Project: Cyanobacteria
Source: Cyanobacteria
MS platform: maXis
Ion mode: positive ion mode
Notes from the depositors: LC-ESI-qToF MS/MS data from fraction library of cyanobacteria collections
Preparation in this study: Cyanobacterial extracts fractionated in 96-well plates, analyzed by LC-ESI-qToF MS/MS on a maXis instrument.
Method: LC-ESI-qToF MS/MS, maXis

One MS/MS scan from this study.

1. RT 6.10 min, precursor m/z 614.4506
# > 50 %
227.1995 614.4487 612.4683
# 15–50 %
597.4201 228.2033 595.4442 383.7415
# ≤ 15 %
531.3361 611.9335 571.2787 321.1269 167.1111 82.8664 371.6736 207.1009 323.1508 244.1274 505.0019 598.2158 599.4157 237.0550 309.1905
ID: [M+NH4]+ of C30H60O11; a weak lead is CCCCCCCCCCCC(=O)OCCOCCOCCOCCOCCOCCOCCOCCOCCO or something close to it.
